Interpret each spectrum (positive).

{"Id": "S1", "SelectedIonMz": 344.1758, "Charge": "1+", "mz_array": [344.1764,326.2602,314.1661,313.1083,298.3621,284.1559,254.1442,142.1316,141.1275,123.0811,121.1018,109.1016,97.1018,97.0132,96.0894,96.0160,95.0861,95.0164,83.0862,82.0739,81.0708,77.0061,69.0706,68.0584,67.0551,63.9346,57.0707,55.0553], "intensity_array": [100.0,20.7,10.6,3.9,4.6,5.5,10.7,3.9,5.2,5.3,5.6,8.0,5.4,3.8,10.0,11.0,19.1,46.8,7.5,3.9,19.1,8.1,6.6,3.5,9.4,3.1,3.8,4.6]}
Neutral losses: CH2O to 314.1661, C2H4O2 to 284.1559. Low-mass fragments fit 123.0811 C8H11O+, 121.1018 C9H13+, 109.1016 C8H13+, 97.1018 C7H13+, 95.0861 C7H11+, 83.0862 C6H11+, 81.0708 C6H9+, 69.0706 C5H9+, 67.0551 C5H7+, 57.0707 C4H9+. No formula scored well. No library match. It comes off at 297 s.

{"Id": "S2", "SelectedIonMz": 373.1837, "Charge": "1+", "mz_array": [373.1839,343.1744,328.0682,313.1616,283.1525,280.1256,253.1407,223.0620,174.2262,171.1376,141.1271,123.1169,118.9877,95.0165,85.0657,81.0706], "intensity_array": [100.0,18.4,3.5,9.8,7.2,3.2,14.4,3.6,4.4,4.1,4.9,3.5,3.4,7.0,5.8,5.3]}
Ion formula C16H30NaO8+; adduct and structure open. This ion alone may not settle the call. It comes off at 299 s.

{"Id": "S3", "SelectedIonMz": 604.3840, "Charge": "1+", "mz_array": [263.1644,219.1382,207.1019,177.1277,163.0756,121.0652,87.0447], "intensity_array": [67.2,5.6,63.7,100.0,10.8,15.6,43.0], "assignment": ["C16H23O3+","C14H19O2+","C12H15O3+","C12H17O+","C10H11O2+","C8H9O+","C4H7O2+"]}
Likely Cc1cc(CCC(=O)OCCOCCOCCOC(=O)CCc2cc(C)c(O)c(C(C)(C)C)c2)cc(C(C)(C)C)c1O (C34H50O8, [M+NH4]+). Class: Benzene and substituted derivatives. (p = 0.84). It comes off at 303 s.
Structure candidates for C34H50O8 [M+NH4]+, most likely first: Cc1cc(CCC(=O)OCCOCCOCCOC(=O)CCc2cc(C)c(O)c(C(C)(C)C)c2)cc(C(C)(C)C)c1O (0.84) | other (0.16)

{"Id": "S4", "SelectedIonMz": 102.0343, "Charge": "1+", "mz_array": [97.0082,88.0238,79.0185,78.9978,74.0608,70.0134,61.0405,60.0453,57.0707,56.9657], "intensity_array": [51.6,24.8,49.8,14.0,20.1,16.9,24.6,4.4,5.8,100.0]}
No formula scored well. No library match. It comes off at 305 s.

{"Id": "S5", "SelectedIonMz": 398.2394, "Charge": "1+", "mz_array": [171.1381,141.1275,123.1175,103.0395,85.0654,83.0862,81.0705,69.0706,57.0708,57.0343], "intensity_array": [100.0,47.2,15.3,5.0,31.6,5.0,4.9,6.2,13.0,12.6], "assignment": ["C10H19O2+","C9H17O+","C9H15+","C4H7O3+","C5H9O+","C6H11+","C6H9+","C5H9+","C4H9+","C3H5O+"]}
Tentative composition C17H36NO9+. (p = 0.60). It comes off at 306 s.

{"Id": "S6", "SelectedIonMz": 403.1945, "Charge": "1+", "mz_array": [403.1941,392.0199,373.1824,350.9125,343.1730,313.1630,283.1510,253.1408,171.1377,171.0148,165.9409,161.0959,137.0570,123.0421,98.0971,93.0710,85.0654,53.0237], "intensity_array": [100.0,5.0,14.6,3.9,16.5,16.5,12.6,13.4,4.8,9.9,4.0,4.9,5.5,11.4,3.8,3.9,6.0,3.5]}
Low-mass fragments fit 98.0971 C6H12N+, 85.0654 C5H9O+. No formula scored well. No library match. It comes off at 307 s.

{"Id": "S7", "SelectedIonMz": 357.1897, "Charge": "1+", "mz_array": [357.1886,339.2356,327.1783,321.2254,297.1666,247.1700,209.0786,163.1482,149.1325,137.0578,135.1173,123.0806,123.0421,121.1014,113.0603,109.1018,109.0653,107.0860,101.0602,97.0656,95.0860,95.0499,95.0162,93.0705,83.0862,81.0705,69.0706,67.0550], "intensity_array": [100.0,47.8,45.0,13.3,17.8,14.5,17.8,12.6,12.5,18.2,15.9,28.4,18.0,14.1,20.9,20.7,27.2,16.2,13.8,15.5,30.2,21.7,32.3,17.8,15.6,19.8,22.8,13.5], "assignment": ["precursor","","C15H28NaO6+ loss of CH2O","","","","C9H14NaO4+","C12H19+","C11H17+","C6H10NaO2+","C10H15+","C8H11O+","C5H8NaO2+","C9H13+","C6H9O2+","C8H13+","C7H9O+","C8H11+","C5H9O2+","C6H9O+","C7H11+","C6H7O+","","C7H9+","C6H11+","C6H9+","C5H9+","C5H7+"]}
Likely formula C16H30O7 ([M+Na]+, ion C16H30NaO7+). This ion alone may not settle the call. (p = 0.80). It comes off at 308 s.

{"Id": "S8", "SelectedIonMz": 472.2754, "Charge": "1+", "mz_array": [395.7127,215.1650,203.1643,185.1539,173.1542,155.1431,144.9530,123.1170,123.0418,103.0395,97.0655,83.0862,81.0706,69.0708,64.0477,61.0292], "intensity_array": [6.5,10.6,18.2,100.0,15.2,92.9,5.5,36.7,8.4,91.6,7.3,13.7,10.6,17.8,5.1,20.9], "assignment": ["","C12H23O3+","C11H23O3+","C11H21O2+","C10H21O2+","C10H19O+","","C9H15+","","C4H7O3+","C6H9O+","C6H11+","C6H9+","C5H9+","","C2H5O2+"]}
Likely formula C20H38O11 ([M+NH4]+, ion C20H42NO11+). (p = 0.85). It comes off at 312 s.

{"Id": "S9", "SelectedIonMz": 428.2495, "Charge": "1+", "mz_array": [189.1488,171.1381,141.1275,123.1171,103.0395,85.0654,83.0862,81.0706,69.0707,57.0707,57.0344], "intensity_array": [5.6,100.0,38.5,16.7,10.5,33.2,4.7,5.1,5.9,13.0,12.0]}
Ranked ion formulas (unconfirmed): C18H38NO10+ (93% of fragment height). Top candidate: [M+NH4]+ of C18H34O10. Under C18H38NO10+: fragment formulas: 189.1488 C10H21O3+, 171.1381 C10H19O2+, 141.1275 C9H17O+, 123.1171 C9H15+, 103.0395 C4H7O3+, 85.0654 C5H9O+, 83.0862 C6H11+, 81.0706 C6H9+, 69.0707 C5H9+, 57.0707 C4H9+, 57.0344 C3H5O+. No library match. It comes off at 312 s.

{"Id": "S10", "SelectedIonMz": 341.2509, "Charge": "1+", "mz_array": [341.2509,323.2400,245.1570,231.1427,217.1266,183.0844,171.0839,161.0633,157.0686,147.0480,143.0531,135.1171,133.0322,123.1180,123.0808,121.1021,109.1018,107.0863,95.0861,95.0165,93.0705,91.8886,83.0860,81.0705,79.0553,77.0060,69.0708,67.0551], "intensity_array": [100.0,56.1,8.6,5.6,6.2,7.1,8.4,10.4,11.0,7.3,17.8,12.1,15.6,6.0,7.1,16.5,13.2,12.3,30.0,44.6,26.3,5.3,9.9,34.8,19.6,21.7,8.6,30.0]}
Low-mass fragments fit 135.1171 C10H15+, 123.1180 C9H15+, 123.0808 C8H11O+, 121.1021 C9H13+, 109.1018 C8H13+, 107.0863 C8H11+, 95.0861 C7H11+, 93.0705 C7H9+, 83.0860 C6H11+, 81.0705 C6H9+, 69.0708 C5H9+, 67.0551 C5H7+. No formula scored well. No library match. It comes off at 316 s.

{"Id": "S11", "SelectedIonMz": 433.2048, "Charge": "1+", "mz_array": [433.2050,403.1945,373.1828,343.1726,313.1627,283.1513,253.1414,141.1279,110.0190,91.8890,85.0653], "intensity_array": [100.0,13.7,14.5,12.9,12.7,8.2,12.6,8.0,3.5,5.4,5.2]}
Neutral losses: CH2O to 403.1945, C6H12O6 to 253.1414. Low-mass fragments fit 141.1279 C9H17O+, 85.0653 C5H9O+. No formula scored well. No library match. It comes off at 317 s.

{"Id": "S12", "SelectedIonMz": 255.2319, "Charge": "1+", "mz_array": [255.2323,237.1856,219.2111,185.1328,173.1326,167.1074,149.1327,139.1121,137.1324,135.1170,123.1173,123.0805,121.1014,111.0444,109.1017,107.0862,97.1019,97.0652,95.0861,93.0703,83.0862,81.0706,71.0862,71.0500,69.0706,67.0550,57.0708,55.0551], "intensity_array": [100.0,20.1,12.5,14.5,74.9,15.5,21.8,16.9,14.5,39.3,23.6,19.8,38.4,22.1,48.9,30.4,24.6,20.4,62.9,21.8,31.8,65.5,20.8,14.3,41.2,30.1,33.0,16.5], "assignment": ["precursor","","C16H27+ loss of 2 H2O","","","","","C9H15O+","C10H17+","C10H15+","C9H15+","C8H11O+","C9H13+","","C8H13+","C8H11+","C7H13+","C6H9O+","C7H11+","C7H9+","C6H11+","C6H9+","C5H11+","C4H7O+","C5H9+","C5H7+","C4H9+","C4H7+"]}
Ion formula C16H31O2+; adduct and structure open. (p = 1.00). It comes off at 318 s.

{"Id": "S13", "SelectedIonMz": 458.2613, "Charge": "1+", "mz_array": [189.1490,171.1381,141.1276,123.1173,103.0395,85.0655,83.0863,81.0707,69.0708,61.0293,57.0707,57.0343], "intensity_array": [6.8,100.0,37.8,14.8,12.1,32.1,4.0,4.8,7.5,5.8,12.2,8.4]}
Low-mass fragments fit 123.1173 C9H15+, 103.0395 C4H7O3+, 85.0655 C5H9O+, 69.0708 C5H9+, 61.0293 C2H5O2+, 57.0707 C4H9+, 57.0343 C3H5O+. Ranked ion formulas (unconfirmed): C19H40NO11+ (93% of fragment height). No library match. It comes off at 319 s.

{"Id": "S14", "SelectedIonMz": 442.2646, "Charge": "1+", "mz_array": [215.1649,203.1651,185.1540,183.1402,177.1277,173.1534,155.1432,153.1280,143.1435,125.1331,123.1171,123.0424,113.0969,103.0395,101.0607,99.0815,83.0865,81.0709,69.0707,61.0294,55.0553], "intensity_array": [20.4,15.6,100.0,4.1,7.7,17.0,86.9,4.8,6.3,6.1,28.1,6.8,4.6,80.4,8.3,10.9,12.9,8.7,28.9,12.1,4.5], "assignment": ["C12H23O3+","C11H23O3+","C11H21O2+","","C12H17O+","C10H21O2+","C10H19O+","C10H17O+","C9H19O+","C9H17+","C9H15+","","C7H13O+","C4H7O3+","C5H9O2+","C6H11O+","C6H11+","C6H9+","C5H9+","C2H5O2+","C4H7+"]}
Likely formula C19H36O10 ([M+NH4]+, ion C19H40NO10+). (p = 0.85). It comes off at 320 s.

{"Id": "S15", "SelectedIonMz": 604.3851, "Charge": "1+", "mz_array": [263.1644,219.1381,207.1018,177.1276,163.0752,121.0653,87.0447], "intensity_array": [59.2,5.6,51.1,100.0,11.4,15.3,33.4], "assignment": ["C16H23O3+","C14H19O2+","C12H15O3+","C12H17O+","C10H11O2+","C8H9O+","C4H7O2+"]}
Likely Cc1cc(CCC(=O)OCCOCCOCCOC(=O)CCc2cc(C)c(O)c(C(C)(C)C)c2)cc(C(C)(C)C)c1O (C34H50O8, [M+NH4]+). Class: Benzene and substituted derivatives. (p = 0.85). It comes off at 324 s.
Structure candidates for C34H50O8 [M+NH4]+, most likely first: Cc1cc(CCC(=O)OCCOCCOCCOC(=O)CCc2cc(C)c(O)c(C(C)(C)C)c2)cc(C(C)(C)C)c1O (0.85) | other (0.15)

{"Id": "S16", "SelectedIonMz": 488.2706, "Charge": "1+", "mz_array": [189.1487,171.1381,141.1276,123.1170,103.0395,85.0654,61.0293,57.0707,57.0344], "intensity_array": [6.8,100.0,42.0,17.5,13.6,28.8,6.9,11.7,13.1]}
Ranked ion formulas (unconfirmed): C20H42NO12+ (93% of fragment height). Top candidate: [M+NH4]+ of C20H38O12. Under C20H42NO12+: peaks explained: 189.1487 C10H21O3+, 171.1381 C10H19O2+, 141.1276 C9H17O+, 123.1170 C9H15+, 103.0395 C4H7O3+, 85.0654 C5H9O+, 61.0293 C2H5O2+, 57.0707 C4H9+, 57.0344 C3H5O+. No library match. It comes off at 326 s.

{"Id": "S17", "SelectedIonMz": 398.2385, "Charge": "1+", "mz_array": [189.1480,171.1381,155.1439,143.1437,141.1275,125.1332,123.1169,103.0397,85.0655,83.0864,69.0709,57.0708,57.0345], "intensity_array": [5.9,100.0,6.5,5.3,32.6,5.1,16.0,8.0,26.8,4.4,12.5,9.0,8.0], "assignment": ["","C10H19O2+","C10H19O+","C9H19O+","C9H17O+","C9H17+","C9H15+","C4H7O3+","C5H9O+","C6H11+","C5H9+","C4H9+","C3H5O+"]}
Tentative composition C17H36NO9+. (p = 0.60). It comes off at 327 s.

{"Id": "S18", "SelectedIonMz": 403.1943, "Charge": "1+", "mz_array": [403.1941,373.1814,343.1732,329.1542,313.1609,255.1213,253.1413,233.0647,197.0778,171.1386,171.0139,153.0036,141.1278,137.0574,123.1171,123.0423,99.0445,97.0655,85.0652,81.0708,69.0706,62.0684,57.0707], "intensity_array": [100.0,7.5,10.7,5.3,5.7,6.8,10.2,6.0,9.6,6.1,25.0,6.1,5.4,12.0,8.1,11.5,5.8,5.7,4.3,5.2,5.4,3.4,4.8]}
Neutral losses: C2H4O2 to 343.1732. Low-mass fragments fit 171.1386 C10H19O2+, 141.1278 C9H17O+, 123.1171 C9H15+, 99.0445 C5H7O2+, 97.0655 C6H9O+, 85.0652 C5H9O+, 81.0708 C6H9+, 69.0706 C5H9+, 57.0707 C4H9+. No formula scored well. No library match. It comes off at 329 s.

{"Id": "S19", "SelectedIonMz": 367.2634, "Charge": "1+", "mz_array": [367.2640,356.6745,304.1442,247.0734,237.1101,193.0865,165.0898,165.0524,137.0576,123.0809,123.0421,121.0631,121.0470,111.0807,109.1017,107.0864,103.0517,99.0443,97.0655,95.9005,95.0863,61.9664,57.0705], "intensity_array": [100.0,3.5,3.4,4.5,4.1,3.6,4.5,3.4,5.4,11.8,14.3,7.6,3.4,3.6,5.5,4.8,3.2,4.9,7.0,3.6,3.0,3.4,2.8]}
Low-mass fragments fit 123.0809 C8H11O+, 111.0807 C7H11O+, 109.1017 C8H13+, 107.0864 C8H11+, 99.0443 C5H7O2+, 97.0655 C6H9O+, 95.0863 C7H11+, 57.0705 C4H9+. No formula scored well. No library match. It comes off at 330 s.

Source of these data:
Study organism: Homo sapiens
Mass spectrometer: Q Exactive
Preparation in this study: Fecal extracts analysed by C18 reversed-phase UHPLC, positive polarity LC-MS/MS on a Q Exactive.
Method: C18 RP-UHPLC, positive LC-MS/MS, Q Exactive
Title: SEED - Hyperbaric Follow-Up Nov 2020
Repository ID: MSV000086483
